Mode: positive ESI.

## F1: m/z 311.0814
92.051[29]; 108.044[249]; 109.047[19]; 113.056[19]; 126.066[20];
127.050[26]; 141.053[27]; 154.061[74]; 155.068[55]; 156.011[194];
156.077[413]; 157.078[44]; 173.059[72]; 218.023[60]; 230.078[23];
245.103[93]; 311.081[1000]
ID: [M+H]+ of C12H14N4O4S, probably Sulfadimethoxine, COc1cc(NS(=O)(=O)c2ccc(N)cc2)nc(OC)n1. (p = 0.77). RT = 267 s.
Assigned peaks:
- 311.081 = precursor
- 245.103 = C12H13N4O2+ (loss of H2O2S)
- 218.023 = C6H8N3O4S+ (loss of C6H7N)
- 156.077 = C6H10N3O2+ (loss of C6H5NO2S)
- 156.011 = C6H6NO2S+ (loss of C6H9N3O2)
- 154.061 = C6H8N3O2+ (loss of C6H7NO2S)
- 127.050 = C5H7N2O2+ (loss of C7H8N2O2S)
- 126.066 = C5H8N3O+ (loss of C7H7NO3S)
- 108.044 = C6H6NO+
- 92.051 = C6H6N+
Ranked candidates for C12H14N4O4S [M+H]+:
- Sulfadimethoxine, COc1cc(NS(=O)(=O)c2ccc(N)cc2)nc(OC)n1 0.77
- sulphamoprine, COc1cc(OC)nc(NS(=O)(=O)c2ccc(N)cc2)n1 0.09
- Sulfadoxine, COc1ncnc(NS(=O)(=O)c2ccc(N)cc2)c1OC 0.05
- other 0.09

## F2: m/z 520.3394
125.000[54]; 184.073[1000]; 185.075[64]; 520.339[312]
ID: Likely formula C26H50NO7P ([M+H]+, ion C26H51NO7P+). (p = 0.97). RT = 430 s

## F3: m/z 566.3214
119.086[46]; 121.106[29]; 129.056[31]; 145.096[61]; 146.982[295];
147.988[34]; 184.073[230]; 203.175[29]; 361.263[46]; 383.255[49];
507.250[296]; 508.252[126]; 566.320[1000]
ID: Likely formula C28H50NO7P ([M+Na]+, ion C28H50NNaO7P+). Class: Glycerophospholipids. (p = 0.90). RT = 433 s.
Assigned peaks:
- 566.320 = precursor
- 507.250 = C25H41NaO7P+ (loss of C3H9N)
- 119.086 = C9H11+

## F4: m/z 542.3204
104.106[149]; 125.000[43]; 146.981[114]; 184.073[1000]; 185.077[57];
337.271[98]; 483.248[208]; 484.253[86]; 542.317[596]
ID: Best ion formula, uncertain: C26H50NNaO7P+. Class: Glycerophospholipids. (p = 0.87). RT = 438 s.
Assigned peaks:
- 542.317 = precursor
- 483.248 = C23H41NaO7P+ (loss of C3H9N)
- 104.106 = C5H14NO+

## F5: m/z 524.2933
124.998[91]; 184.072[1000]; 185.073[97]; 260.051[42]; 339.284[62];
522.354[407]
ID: Likely formula C24H46NO9P ([M+H]+, ion C24H47NO9P+). Class: Glycerophospholipids. (p = 0.94). RT = 456 s

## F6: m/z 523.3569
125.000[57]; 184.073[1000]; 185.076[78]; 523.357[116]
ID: The ion is C26H53NO7P+. What was isolated is the M+1 isotope of that ion. (p = 0.98). RT = 457 s

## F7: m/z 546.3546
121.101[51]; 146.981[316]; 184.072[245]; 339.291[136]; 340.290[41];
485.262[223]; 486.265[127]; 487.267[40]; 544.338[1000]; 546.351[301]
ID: The ion is C28H53NO7P+. RT = 458 s

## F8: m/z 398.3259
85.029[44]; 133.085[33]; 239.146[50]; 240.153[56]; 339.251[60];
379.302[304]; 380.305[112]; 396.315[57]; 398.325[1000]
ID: Neutral losses: C3H9N to 339.251. No confident formula. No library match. RT = 461 s

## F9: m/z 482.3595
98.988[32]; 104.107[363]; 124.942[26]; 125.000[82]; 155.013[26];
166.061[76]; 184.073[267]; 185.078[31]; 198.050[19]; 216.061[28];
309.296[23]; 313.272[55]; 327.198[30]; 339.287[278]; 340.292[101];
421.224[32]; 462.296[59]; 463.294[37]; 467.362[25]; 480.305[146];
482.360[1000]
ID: Tentatively the lipid LPC O-16:0 (C24H52NO6P, [M+H]+). (p = 0.70). RT = 464 s.
Assigned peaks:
- 482.360 = precursor
- 339.287 = C21H39O3+ (loss of C3H14NO3P)
- 313.272 = C19H37O3+ (loss of C5H16NO3P)
- 216.061 = C5H15NO6P+
- 166.061 = C5H13NO3P+
- 104.107 = C5H14NO+

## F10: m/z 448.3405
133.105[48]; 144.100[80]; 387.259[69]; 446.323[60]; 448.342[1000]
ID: Best ion formula, uncertain: C27H46NO4+. This scan alone may not settle the call. RT = 479 s

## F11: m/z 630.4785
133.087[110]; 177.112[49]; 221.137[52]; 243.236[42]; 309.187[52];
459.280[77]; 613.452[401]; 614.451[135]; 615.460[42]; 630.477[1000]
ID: Best ion formula, uncertain: C31H68NO11+. (p = 0.74). RT = 484 s.
Assigned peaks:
- 630.477 = precursor
- 614.451 = C30H64NO11+ (loss of CH4)
- 613.452 = C31H65O11+ (loss of NH3)
- 459.280 = C20H43O11+ (loss of C11H25N)
- 309.187 = C21H25O2+
- 221.137 = C10H21O5+
- 177.112 = C8H17O4+
- 133.087 = C6H13O3+

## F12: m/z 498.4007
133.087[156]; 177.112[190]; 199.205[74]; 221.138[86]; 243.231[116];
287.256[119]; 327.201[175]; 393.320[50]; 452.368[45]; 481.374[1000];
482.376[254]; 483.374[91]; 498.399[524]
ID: [M+NH4]+ of C25H52O8; a weak lead is CCCCCCCCCCCOCCOCCOCCOCCOCCOCCOCCO or something close to it. (p = 0.50). RT = 489 s.
Assigned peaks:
- 498.399 = precursor
- 481.374 = C25H53O8+ (loss of NH3)
- 393.320 = C21H45O6+ (loss of C4H11NO2)
- 327.201 = C14H31O8+ (loss of C11H25N)
- 243.231 = C15H31O2+
- 221.138 = C10H21O5+
- 199.205 = C13H27O+
- 177.112 = C8H17O4+
Ranked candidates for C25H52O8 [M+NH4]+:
- CCCCCCCCCCCOCCOCCOCCOCCOCCOCCOCCO 0.50
- other 0.50

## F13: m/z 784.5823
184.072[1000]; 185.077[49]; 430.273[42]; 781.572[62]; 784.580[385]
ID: Likely formula C44H82NO8P ([M+H]+, ion C44H83NO8P+). Class: Glycerophospholipids. (p = 0.85). RT = 508 s

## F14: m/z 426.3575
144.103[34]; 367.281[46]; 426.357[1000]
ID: Best ion formula, uncertain: C25H48NO4+. Class: Fatty Acyls. This scan alone may not settle the call. (p = 0.70). RT = 509 s.
Assigned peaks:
- 426.357 = precursor
- 367.281 = C22H39O4+ (loss of C3H9N)
- 144.103 = C7H14NO2+

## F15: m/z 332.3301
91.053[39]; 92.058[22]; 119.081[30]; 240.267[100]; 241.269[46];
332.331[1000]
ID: Likely Benzyl-dimethyl-tetradecylammonium, CCCCCCCCCCCCCC[N+](C)(C)Cc1ccccc1 or a close isomer (C23H42N, [M]+). Class: Benzene and substituted derivatives. (p = 0.81). RT = 516 s.
Assigned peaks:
- 332.331 = precursor
- 240.267 = C16H34N+ (loss of C7H8)
- 91.053 = C7H7+
Ranked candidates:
- Benzyl-dimethyl-tetradecylammonium, CCCCCCCCCCCCCC[N+](C)(C)Cc1ccccc1 as [M]+ 0.44
- N-benzylhexadecan-1-amine, CCCCCCCCCCCCCCCCNCc1ccccc1 as [M+H]+ 0.04
- Piptamine(antibiotic), CCCCCCCCCCCCCCCN(C)Cc1ccccc1 as [M+H]+ 0.04
- other 0.48

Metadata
Source: Homo sapiens
MS platform: maXis
Preparation in this study: Tissue sections extracted with ethyl acetate:methanol:water 2:2:1 (1 ml/g), dried, analysed by LC-MS/MS on a maXis high-resolution QTOF.
Extract: ethyl acetate:methanol:water 2:2:1
Clinical group: cystic fibrosis
Material: lung tissue
Data set: Cystic Fibrosis Human lung tissue
Tags: cystic fibrosis, human tissue, lung
